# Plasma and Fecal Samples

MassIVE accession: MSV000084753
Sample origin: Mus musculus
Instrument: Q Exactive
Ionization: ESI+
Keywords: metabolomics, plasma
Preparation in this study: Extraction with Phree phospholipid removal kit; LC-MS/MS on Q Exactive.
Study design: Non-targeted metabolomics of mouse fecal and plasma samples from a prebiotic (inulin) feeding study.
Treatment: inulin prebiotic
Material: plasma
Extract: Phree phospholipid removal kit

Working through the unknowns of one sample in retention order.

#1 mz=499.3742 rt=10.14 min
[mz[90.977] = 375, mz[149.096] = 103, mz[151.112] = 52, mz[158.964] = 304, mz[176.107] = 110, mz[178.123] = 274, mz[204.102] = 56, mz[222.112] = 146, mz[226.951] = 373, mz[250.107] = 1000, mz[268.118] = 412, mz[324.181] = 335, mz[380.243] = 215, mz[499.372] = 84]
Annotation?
Low-mass fragments fit 151.112 C10H15O+, 149.096 C10H13O+. Formula: undetermined. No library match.

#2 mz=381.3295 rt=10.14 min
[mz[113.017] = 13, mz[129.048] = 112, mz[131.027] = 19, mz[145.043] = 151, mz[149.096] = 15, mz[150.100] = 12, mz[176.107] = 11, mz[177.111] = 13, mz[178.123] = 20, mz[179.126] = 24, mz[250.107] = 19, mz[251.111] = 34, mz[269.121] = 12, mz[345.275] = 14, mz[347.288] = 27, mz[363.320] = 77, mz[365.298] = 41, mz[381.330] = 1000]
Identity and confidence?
Precursor loses H2O to 363.320. Low-mass fragments fit 149.096 C10H13O+. Formula: undetermined. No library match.

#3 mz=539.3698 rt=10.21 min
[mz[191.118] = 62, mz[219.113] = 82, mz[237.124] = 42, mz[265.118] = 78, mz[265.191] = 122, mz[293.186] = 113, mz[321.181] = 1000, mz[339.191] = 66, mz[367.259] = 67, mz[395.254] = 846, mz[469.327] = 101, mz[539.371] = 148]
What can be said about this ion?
Formula candidates: C29H51N2O7+ (score 0.72, explains 94%). If C29H51N2O7+: main product ions: 469.327 C25H45N2O6+, 395.254 C21H35N2O5+, 367.259 C20H35N2O4+, 321.181 C17H25N2O4+, 293.186 C16H25N2O3+, 265.191 C15H25N2O2+, 265.118 C13H17N2O4+, 237.124 C12H17N2O3+, 219.113 C12H15N2O2+, 191.118 C11H15N2O+. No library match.

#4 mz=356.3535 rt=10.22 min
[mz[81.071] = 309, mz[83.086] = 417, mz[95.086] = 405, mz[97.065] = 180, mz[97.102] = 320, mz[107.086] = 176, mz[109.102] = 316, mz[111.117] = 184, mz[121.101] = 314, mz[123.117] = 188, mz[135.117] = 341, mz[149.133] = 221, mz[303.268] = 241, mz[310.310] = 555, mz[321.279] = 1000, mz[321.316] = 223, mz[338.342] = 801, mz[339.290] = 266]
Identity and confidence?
Best ion formula, uncertain: C22H46NO2+. Another ion of the same compound would help confirm this. Estimated probability 0.83.
Peaks:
m/z 81.071 C6H9+
m/z 83.086 C6H11+
m/z 95.086 C7H11+
m/z 97.065 C6H9O+
m/z 97.102 C7H13+
m/z 107.086 C8H11+
m/z 109.102 C8H13+
m/z 111.117 C8H15+
m/z 121.101 C9H13+
m/z 123.117 C9H15+
m/z 135.117 C10H15+
m/z 149.133 C11H17+
m/z 310.310 C20H40NO+ (loss of C2H6O)
m/z 321.316 C22H41O+ (loss of H2O + NH3)
m/z 338.342 C22H44NO+ (loss of H2O)

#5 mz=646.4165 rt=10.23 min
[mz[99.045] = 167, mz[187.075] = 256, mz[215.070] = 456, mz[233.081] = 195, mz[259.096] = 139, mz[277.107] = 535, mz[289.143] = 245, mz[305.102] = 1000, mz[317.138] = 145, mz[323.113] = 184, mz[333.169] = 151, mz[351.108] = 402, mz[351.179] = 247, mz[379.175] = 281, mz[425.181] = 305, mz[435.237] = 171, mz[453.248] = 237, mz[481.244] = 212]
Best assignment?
Low-mass fragments fit 99.045 C5H7O2+. Formula: undetermined. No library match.

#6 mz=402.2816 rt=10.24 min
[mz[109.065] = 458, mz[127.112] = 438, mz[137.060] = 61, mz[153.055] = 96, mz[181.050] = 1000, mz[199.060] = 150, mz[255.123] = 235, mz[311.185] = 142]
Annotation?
Low-mass fragments fit 153.055 C8H9O3+, 127.112 C8H15O+, 109.065 C7H9O+. Formula: undetermined. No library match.

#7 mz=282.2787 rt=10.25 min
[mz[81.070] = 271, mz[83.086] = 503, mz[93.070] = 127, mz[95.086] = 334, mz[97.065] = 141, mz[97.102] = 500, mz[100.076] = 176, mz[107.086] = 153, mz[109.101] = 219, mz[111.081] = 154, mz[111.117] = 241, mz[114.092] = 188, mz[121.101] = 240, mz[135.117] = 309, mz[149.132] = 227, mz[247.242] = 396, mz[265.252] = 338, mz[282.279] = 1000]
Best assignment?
Tentatively the lipid FA 18:1 amide (C18H35NO, [M+H]+). Estimated probability 0.52.
Peaks:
m/z 81.070 C6H9+
m/z 83.086 C6H11+
m/z 93.070 C7H9+
m/z 95.086 C7H11+
m/z 97.065 C6H9O+
m/z 97.102 C7H13+
m/z 100.076 C5H10NO+
m/z 107.086 C8H11+
m/z 109.101 C8H13+
m/z 111.081 C7H11O+
m/z 111.117 C8H15+
m/z 114.092 C6H12NO+
m/z 121.101 C9H13+
m/z 135.117 C10H15+
m/z 149.132 C11H17+
m/z 247.242 C18H31+ (loss of H2O + NH3)
m/z 265.252 C18H33O+ (loss of NH3)
m/z 282.279 C18H36NO+ precursor

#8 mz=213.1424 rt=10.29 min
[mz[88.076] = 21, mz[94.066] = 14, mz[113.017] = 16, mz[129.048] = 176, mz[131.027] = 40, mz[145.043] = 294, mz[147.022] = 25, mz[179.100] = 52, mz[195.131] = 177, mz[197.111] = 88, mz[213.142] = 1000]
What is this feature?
Precursor loses H2O to 195.131. Formula: undetermined. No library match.

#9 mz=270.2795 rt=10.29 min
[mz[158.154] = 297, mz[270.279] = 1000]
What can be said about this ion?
Ion formula C17H36NO+; adduct and structure open. This scan alone may not settle the call. Estimated probability 0.96.
Ranked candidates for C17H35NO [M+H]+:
15% 7-methyl-N-octyloctanamide, CCCCCCCCNC(=O)CCCCCC(C)C
7% N-octylnonanamide, CCCCCCCCNC(=O)CCCCCCCC
7% Capsi-amide, CC(=O)NCCCCCCCCCCCCC(C)C
4% N-dodecylpentanamide, CCCCCCCCCCCCNC(=O)CCCC
67% other
Peaks:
m/z 158.154 C9H20NO+
m/z 270.279 C17H36NO+ precursor

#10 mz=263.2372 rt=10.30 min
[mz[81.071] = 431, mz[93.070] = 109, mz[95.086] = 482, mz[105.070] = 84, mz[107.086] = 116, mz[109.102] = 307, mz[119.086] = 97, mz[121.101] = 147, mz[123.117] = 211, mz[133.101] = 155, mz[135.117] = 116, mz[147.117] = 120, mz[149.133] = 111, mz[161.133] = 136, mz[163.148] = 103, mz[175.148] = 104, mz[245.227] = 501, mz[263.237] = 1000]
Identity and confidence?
Tentatively the lipid FA 18:2 (C18H32O2, [M+H-H2O]+). Estimated probability 0.68.
Peaks:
m/z 81.071 C6H9+
m/z 93.070 C7H9+
m/z 95.086 C7H11+
m/z 105.070 C8H9+
m/z 107.086 C8H11+
m/z 109.102 C8H13+
m/z 119.086 C9H11+
m/z 121.101 C9H13+
m/z 123.117 C9H15+
m/z 133.101 C10H13+
m/z 135.117 C10H15+
m/z 147.117 C11H15+
m/z 149.133 C11H17+
m/z 161.133 C12H17+
m/z 163.148 C12H19+
m/z 175.148 C13H19+ (loss of C5H12O)
m/z 245.227 C18H29+ (loss of H2O)
m/z 263.237 C18H31O+ precursor

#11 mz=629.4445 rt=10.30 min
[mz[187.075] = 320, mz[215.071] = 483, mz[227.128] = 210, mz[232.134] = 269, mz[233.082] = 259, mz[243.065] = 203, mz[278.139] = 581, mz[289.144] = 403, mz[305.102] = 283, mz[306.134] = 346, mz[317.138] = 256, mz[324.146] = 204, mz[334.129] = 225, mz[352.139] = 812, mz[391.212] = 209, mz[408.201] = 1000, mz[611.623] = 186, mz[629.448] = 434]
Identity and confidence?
Formula: undetermined. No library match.

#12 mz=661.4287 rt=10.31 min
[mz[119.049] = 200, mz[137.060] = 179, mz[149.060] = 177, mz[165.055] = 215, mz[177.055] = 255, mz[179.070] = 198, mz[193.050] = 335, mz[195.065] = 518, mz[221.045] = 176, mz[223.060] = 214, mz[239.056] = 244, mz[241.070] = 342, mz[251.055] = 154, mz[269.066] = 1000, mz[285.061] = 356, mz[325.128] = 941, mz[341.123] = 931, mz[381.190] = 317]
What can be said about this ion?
Formula candidates: C36H62NaO9+ (score 0.25, explains 95%). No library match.

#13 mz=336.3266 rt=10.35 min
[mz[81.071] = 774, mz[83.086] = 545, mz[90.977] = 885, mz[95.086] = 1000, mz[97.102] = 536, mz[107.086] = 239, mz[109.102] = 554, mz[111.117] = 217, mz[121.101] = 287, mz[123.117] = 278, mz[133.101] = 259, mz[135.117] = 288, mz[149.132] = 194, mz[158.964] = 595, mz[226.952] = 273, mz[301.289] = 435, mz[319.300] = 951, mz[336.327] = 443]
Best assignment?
Tentatively the lipid FA 22:2 amide (C22H41NO, [M+H]+). Estimated probability 0.75.
Peaks:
m/z 81.071 C6H9+
m/z 83.086 C6H11+
m/z 95.086 C7H11+
m/z 97.102 C7H13+
m/z 107.086 C8H11+
m/z 109.102 C8H13+
m/z 111.117 C8H15+
m/z 121.101 C9H13+
m/z 123.117 C9H15+
m/z 133.101 C10H13+
m/z 135.117 C10H15+
m/z 149.132 C11H17+
m/z 301.289 C22H37+ (loss of H2O + NH3)
m/z 319.300 C22H39O+ (loss of NH3)
m/z 336.327 C22H42NO+ precursor

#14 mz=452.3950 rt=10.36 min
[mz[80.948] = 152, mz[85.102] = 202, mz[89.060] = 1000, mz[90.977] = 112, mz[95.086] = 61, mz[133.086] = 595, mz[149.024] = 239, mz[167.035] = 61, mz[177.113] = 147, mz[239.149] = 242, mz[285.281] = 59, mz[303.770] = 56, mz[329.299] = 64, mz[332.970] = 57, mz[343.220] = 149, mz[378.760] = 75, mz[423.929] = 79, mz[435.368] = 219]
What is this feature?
[M+NH4]+ of C24H50O6; a weak lead is CCCCCCCCCCCCCCOCCOCCOCCOCCOCCO or something close to it. Class: Organooxygen compounds. Estimated probability 0.51.
Ranked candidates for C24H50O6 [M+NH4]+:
51% CCCCCCCCCCCCCCOCCOCCOCCOCCOCCO
49% other
Peaks:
m/z 85.102 C6H13+
m/z 95.086 C7H11+
m/z 239.149 C10H23O6+
m/z 435.368 C24H51O6+ (loss of NH3)

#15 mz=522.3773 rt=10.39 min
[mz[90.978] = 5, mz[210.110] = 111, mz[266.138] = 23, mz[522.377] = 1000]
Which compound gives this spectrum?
Best ion formula, uncertain: C28H53NNaO6+. Estimated probability 0.75.
Peaks:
m/z 210.110 C9H17NNaO3+
m/z 266.138 C12H21NNaO4+
m/z 522.377 C28H53NNaO6+ precursor

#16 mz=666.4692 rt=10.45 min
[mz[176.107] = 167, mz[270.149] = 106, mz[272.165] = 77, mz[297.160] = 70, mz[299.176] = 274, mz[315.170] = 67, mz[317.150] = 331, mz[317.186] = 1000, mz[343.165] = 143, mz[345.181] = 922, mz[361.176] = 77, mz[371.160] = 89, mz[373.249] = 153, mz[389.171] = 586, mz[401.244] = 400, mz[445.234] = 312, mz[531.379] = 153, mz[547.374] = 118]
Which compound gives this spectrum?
Best ion formula, uncertain: C36H64N3O8+. Estimated probability 0.63.
Peaks:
m/z 176.107 C11H14NO+
m/z 270.149 C17H20NO2+
m/z 272.165 C17H22NO2+
m/z 297.160 C18H21N2O2+
m/z 299.176 C18H23N2O2+
m/z 315.170 C18H23N2O3+
m/z 317.150 C17H21N2O4+
m/z 317.186 C18H25N2O3+
m/z 343.165 C19H23N2O4+
m/z 345.181 C19H25N2O4+
m/z 361.176 C19H25N2O5+
m/z 373.249 C22H33N2O3+
m/z 531.379 C31H51N2O5+
m/z 547.374 C31H51N2O6+

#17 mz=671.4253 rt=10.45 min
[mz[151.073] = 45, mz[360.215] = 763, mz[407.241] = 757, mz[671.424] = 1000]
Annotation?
Formula candidates: C36H60N2NaO8+ (score 0.23, explains 92%). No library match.

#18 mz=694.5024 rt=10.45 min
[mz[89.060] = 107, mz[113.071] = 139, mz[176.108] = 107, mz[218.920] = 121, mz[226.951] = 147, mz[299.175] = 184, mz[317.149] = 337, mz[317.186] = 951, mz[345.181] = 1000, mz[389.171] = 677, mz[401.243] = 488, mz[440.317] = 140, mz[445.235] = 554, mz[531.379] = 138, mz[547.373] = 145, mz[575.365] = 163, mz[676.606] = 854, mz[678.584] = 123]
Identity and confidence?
Low-mass fragments fit 113.071 C5H9N2O+, 89.060 C4H9O2+. Formula: undetermined. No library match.

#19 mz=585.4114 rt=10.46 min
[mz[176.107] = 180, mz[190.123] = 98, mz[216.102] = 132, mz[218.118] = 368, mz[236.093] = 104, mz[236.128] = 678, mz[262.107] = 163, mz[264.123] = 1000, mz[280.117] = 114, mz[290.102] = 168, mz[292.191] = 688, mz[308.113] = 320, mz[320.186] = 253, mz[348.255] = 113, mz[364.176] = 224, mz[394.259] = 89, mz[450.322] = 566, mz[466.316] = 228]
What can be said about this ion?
Formula candidates: C31H57N2O8+ (score 0.58, explains 92%). If C31H57N2O8+: fragment formulas: 466.316 C26H44NO6+, 450.322 C26H44NO5+, 394.259 C22H36NO5+, 348.255 C21H34NO3+, 320.186 C18H26NO4+, 308.113 C15H18NO6+, 292.191 C17H26NO3+, 290.102 C15H16NO5+, 264.123 C14H18NO4+, 262.107 C14H16NO4+, 236.128 C13H18NO3+, 236.093 C12H14NO4+, 218.118 C13H16NO2+, 216.102 C13H14NO2+, 190.123 C12H16NO+, 176.107 C11H14NO+. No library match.

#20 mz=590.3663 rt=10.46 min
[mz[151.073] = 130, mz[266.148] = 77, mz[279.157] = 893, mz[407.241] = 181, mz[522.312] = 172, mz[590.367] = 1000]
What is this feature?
Formula candidates: C31H53NNaO8+ (score 0.29, explains 70%). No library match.

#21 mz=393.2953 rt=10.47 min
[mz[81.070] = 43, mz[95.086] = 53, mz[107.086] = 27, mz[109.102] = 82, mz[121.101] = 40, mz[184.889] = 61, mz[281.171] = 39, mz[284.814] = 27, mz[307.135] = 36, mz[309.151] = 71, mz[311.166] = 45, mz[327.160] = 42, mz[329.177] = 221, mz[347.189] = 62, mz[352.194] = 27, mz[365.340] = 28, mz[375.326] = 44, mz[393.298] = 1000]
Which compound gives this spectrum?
Low-mass fragments fit 121.101 C9H13+, 109.102 C8H13+, 107.086 C8H11+, 95.086 C7H11+, 81.070 C6H9+. Formula: undetermined. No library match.

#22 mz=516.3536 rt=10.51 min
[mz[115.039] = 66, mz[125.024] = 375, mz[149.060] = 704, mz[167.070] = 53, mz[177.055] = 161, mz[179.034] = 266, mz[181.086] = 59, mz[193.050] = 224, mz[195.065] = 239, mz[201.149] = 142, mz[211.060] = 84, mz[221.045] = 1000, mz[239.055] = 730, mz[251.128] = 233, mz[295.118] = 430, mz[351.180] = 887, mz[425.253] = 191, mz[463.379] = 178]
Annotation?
Likely formula C27H46O8 ([M+NH4]+, ion C27H50NO8+). Estimated probability 0.89.
Peaks:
m/z 115.039 C5H7O3+
m/z 125.024 C6H5O3+
m/z 149.060 C9H9O2+
m/z 167.070 C9H11O3+
m/z 177.055 C10H9O3+
m/z 179.034 C9H7O4+
m/z 181.086 C10H13O3+
m/z 193.050 C10H9O4+
m/z 195.065 C10H11O4+
m/z 201.149 C11H21O3+
m/z 211.060 C10H11O5+
m/z 221.045 C11H9O5+
m/z 239.055 C11H11O6+
m/z 251.128 C14H19O4+

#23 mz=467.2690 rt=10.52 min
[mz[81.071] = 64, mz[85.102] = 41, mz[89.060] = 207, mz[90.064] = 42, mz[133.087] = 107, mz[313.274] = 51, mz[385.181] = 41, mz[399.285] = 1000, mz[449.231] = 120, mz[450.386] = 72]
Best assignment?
Low-mass fragments fit 133.087 C6H13O3+, 89.060 C4H9O2+. Commonly read as 89.060 (polyethylene glycol unit), though other structures fit. Formula: undetermined. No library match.

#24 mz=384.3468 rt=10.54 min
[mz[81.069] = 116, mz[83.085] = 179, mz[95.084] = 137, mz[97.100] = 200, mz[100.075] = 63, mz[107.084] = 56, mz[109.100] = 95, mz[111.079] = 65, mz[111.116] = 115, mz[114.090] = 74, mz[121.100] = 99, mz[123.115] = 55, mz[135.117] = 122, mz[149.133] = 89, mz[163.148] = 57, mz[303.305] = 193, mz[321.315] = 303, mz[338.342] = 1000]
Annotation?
Likely formula C23H45NO3 ([M+H]+, ion C23H46NO3+). This scan alone may not settle the call. Estimated probability 0.83.
Peaks:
m/z 135.117 C10H15+
m/z 149.133 C11H17+
m/z 163.148 C12H19+
m/z 303.305 C22H39+ (loss of CH7NO3)
m/z 321.315 C22H41O+ (loss of CH5NO2)
m/z 338.342 C22H44NO+ (loss of CH2O2)

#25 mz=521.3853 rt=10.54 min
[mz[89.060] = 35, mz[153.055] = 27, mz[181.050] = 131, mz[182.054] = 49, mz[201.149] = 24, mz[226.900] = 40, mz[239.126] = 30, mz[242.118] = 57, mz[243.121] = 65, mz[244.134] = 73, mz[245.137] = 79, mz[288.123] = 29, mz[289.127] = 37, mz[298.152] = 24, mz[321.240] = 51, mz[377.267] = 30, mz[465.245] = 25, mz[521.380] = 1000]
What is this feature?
Low-mass fragments fit 153.055 C8H9O3+, 89.060 C4H9O2+. Commonly read as 89.060 (polyethylene glycol unit), though other structures fit. Formula: undetermined. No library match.
